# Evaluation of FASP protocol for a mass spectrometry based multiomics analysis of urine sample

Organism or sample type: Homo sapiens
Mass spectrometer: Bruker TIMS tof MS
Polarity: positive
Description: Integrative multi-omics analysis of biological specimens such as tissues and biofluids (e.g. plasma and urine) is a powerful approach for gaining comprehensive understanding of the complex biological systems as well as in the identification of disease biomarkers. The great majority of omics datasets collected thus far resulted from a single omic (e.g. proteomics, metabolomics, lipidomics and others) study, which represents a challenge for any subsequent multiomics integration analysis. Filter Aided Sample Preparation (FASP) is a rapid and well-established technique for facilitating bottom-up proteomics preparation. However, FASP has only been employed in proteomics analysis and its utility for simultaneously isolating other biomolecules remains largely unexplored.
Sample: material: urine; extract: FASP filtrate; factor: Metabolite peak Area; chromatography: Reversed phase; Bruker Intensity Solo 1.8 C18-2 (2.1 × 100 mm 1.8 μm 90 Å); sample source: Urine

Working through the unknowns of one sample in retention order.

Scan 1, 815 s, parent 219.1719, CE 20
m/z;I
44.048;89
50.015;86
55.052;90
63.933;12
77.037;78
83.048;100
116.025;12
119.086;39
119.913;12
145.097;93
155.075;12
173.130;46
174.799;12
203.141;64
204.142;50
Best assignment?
Losses from the precursor: C2H6O to 173.130. By mass alone: 44.048 C2H6N+.

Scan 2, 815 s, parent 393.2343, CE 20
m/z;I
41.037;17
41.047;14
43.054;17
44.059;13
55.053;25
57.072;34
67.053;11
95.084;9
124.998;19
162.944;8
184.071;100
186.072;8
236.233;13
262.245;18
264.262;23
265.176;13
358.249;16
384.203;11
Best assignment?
By mass alone: 55.053 C4H7+, 43.054 C3H7+, 41.037 C3H5+.

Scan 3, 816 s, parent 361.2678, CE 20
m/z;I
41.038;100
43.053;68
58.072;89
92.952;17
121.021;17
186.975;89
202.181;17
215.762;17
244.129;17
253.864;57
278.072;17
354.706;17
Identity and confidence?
By mass alone: 43.053 C3H7+, 41.038 C3H5+.

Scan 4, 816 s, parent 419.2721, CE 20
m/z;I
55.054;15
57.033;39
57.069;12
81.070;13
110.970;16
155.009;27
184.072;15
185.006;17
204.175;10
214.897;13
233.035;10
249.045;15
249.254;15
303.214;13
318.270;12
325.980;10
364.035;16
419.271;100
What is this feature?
By mass alone: 81.070 C6H9+, 57.069 C4H9+, 57.033 C3H5O+, 55.054 C4H7+.

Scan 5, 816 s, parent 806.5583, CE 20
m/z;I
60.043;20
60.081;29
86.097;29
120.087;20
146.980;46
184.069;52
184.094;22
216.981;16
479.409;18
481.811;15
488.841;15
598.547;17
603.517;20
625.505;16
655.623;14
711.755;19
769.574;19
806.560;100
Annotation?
Ion formula C46H81NO8P+; adduct and structure open. This scan alone may not settle the call.

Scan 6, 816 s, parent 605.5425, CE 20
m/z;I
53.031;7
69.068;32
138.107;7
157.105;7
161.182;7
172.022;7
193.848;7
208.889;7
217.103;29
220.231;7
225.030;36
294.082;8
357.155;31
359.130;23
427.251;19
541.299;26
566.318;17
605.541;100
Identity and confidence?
Ion formula C39H73O4+; adduct and structure open. This scan alone may not settle the call. Much of the strong signal is not assigned to this ion.

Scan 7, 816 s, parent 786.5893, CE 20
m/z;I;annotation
60.080;3;
124.998;4;C2H6O4P+
184.071;100;C5H15NO4P+
185.073;7;
784.574;10;
786.588;12;C44H85NO8P+ precursor
What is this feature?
Best ion formula, uncertain: C44H85NO8P+. Likely class: Glycerophospholipids. This scan alone may not settle the call.

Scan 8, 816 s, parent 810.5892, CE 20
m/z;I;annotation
67.053;3;
104.105;5;C5H14NO+
124.997;5;
146.979;9;
152.102;3;
155.114;3;
175.032;3;
184.071;100;C5H15NO4P+
184.230;3;
185.075;6;
187.104;4;
464.404;3;
524.356;3;
603.524;7;
625.499;3;
627.579;5;C39H80O3P+
808.574;10;
810.587;14;C46H85NO8P+ precursor
What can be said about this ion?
C46H85NO8P+; most likely C46H84NO8P as [M+H]+. No structure assigned. Likely class: Glycerophospholipids. This scan alone may not settle the call.

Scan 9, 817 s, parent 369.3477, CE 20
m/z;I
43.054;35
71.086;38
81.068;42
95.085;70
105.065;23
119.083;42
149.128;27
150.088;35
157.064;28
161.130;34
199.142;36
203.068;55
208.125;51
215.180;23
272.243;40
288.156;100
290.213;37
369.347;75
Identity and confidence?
By mass alone: 71.086 C5H11+, 43.054 C3H7+.

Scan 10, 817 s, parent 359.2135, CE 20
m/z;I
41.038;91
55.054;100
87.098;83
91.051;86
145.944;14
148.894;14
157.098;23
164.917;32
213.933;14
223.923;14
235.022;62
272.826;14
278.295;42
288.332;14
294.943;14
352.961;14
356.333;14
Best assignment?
By mass alone: 55.054 C4H7+, 41.038 C3H5+.

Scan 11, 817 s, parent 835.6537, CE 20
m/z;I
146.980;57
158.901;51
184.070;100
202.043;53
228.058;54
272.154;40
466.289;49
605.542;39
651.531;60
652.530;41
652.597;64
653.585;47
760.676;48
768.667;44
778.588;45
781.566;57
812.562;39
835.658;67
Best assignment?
Best ion formula, uncertain: C47H93N2NaO6P+. This scan alone may not settle the call. The spectrum may be mixed.

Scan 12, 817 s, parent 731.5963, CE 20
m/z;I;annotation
57.033;10;C3H5O+
57.069;7;C4H9+
124.998;5;
135.000;7;
138.050;5;
184.072;100;C5H15NO4P+
185.076;15;
204.085;20;
264.264;21;C18H34N+
292.096;7;
463.236;5;
577.036;5;
624.617;6;
638.260;6;
640.914;5;
727.804;5;
729.586;7;
731.601;14;C41H84N2O6P+ precursor
Identity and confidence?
Best ion formula, uncertain: C41H84N2O6P+. Likely class: Sphingolipids.

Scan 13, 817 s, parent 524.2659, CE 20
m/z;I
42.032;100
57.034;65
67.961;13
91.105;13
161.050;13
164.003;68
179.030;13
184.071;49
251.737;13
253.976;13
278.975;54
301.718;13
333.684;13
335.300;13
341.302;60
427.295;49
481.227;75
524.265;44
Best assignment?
By mass alone: 57.034 C3H5O+, 42.032 C2H4N+.

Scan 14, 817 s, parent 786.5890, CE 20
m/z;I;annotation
124.999;5;C2H6O4P+
166.062;2;
184.071;100;C5H15NO4P+
185.074;4;
784.573;16;
786.591;12;C44H85NO8P+ precursor
Best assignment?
Best ion formula, uncertain: C44H85NO8P+. Likely class: Glycerophospholipids. This scan alone may not settle the call.

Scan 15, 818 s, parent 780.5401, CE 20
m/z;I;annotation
42.037;28;
71.084;14;C5H11+
93.067;12;
125.000;12;
146.980;51;C2H5NaO4P+
184.073;100;
184.102;16;
191.203;17;
264.263;12;C16H35NNa+
576.504;18;
598.488;16;
601.515;13;
624.492;12;
683.152;19;
721.464;15;
723.484;16;C39H73NaO8P+ (loss of C3H7N)
760.562;13;
780.544;95;C42H80NNaO8P+ precursor
Annotation?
Ion formula C42H80NNaO8P+; adduct and structure open. Likely class: Glycerophospholipids. This scan alone may not settle the call.

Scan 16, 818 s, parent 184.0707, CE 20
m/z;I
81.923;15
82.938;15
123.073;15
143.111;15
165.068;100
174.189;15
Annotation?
Best ion formula, uncertain: C5H15NO4P+. May be an in-source fragment. Much of the strong signal is not assigned to this ion.

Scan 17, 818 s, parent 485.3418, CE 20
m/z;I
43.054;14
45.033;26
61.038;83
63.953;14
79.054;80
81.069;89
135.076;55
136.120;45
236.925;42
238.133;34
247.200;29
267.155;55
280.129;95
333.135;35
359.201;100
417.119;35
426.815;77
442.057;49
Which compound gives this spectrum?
By mass alone: 45.033 C2H5O+, 43.054 C3H7+.

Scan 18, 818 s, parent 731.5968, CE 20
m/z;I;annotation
98.982;15;H4O4P+
99.113;23;
166.061;22;C5H13NO3P+
184.072;100;C5H15NO4P+
185.073;51;
204.083;18;
226.215;25;C14H28NO+
252.273;19;
265.268;26;
296.026;20;
437.187;18;
606.377;13;
654.889;9;
698.707;5;
708.908;7;
728.219;19;
729.573;14;
731.603;45;C41H84N2O6P+ precursor
Which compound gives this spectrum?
Best ion formula, uncertain: C41H84N2O6P+.

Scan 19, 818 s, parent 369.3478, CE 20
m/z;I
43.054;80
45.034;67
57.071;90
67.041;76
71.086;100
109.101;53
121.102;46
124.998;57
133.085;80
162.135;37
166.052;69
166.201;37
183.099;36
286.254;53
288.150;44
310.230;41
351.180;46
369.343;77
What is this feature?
By mass alone: 121.102 C9H13+, 109.101 C8H13+, 71.086 C5H11+, 57.071 C4H9+, 45.034 C2H5O+, 43.054 C3H7+. Ranked ion formulas (unconfirmed): C22H45N2O2+ (54% of fragment height). The spectrum may be mixed.

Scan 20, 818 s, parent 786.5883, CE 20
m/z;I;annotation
124.998;7;C2H6O4P+
184.071;100;C5H15NO4P+
185.073;6;
186.074;3;
784.576;9;
786.589;11;C44H85NO8P+ precursor
Annotation?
Best ion formula, uncertain: C44H85NO8P+. This scan alone may not settle the call.

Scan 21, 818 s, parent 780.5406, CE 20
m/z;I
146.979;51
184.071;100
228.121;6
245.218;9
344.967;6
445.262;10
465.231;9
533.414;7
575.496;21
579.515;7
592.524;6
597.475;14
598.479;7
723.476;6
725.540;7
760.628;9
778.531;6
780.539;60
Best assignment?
Ion formula C42H80NNaO8P+; adduct and structure open. Likely class: Glycerophospholipids. This scan alone may not settle the call.

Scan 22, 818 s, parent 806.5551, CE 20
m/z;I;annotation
55.053;9;C4H7+
133.100;8;C10H13+
146.981;41;
151.148;12;C11H19+
184.070;100;
209.148;9;
226.065;15;
415.218;10;
465.240;10;
600.497;8;C38H66NO4+
622.549;11;
622.985;9;
625.504;16;
625.626;8;C44H81O+
747.482;8;
748.482;10;C42H71NO8P+ (loss of C4H10)
749.495;12;
806.559;42;C46H81NO8P+ precursor
Annotation?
A weak lead: PC 38:6, C46H80NO8P, [M+H]+. This scan alone may not settle the call.

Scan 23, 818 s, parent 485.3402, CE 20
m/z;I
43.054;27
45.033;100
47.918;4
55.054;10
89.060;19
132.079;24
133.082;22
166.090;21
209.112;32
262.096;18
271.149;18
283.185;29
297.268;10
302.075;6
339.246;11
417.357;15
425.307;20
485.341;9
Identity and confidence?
By mass alone: 89.060 C4H9O2+, 55.054 C4H7+, 45.033 C2H5O+, 43.054 C3H7+. Commonly read as 89.060 (polyethylene glycol unit), though other structures fit.

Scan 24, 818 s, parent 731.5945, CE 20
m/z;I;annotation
57.069;6;C4H9+
126.053;13;C6H8NO2+
179.032;14;
184.071;100;C5H15NO4P+
185.072;9;
204.083;9;
243.942;6;
265.270;8;
274.089;15;
276.949;9;
290.280;10;C20H36N+
339.283;7;
470.020;7;
522.140;8;
546.253;5;
547.473;9;
653.119;6;
731.602;15;C41H84N2O6P+ precursor
Best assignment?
Best ion formula, uncertain: C41H84N2O6P+.

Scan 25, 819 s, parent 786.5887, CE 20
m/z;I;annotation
124.998;7;C2H6O4P+
184.071;100;C5H15NO4P+
185.073;6;
784.576;13;
786.589;13;C44H85NO8P+ precursor
What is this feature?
Ion formula C44H85NO8P+; adduct and structure open. Likely class: Glycerophospholipids. This scan alone may not settle the call.
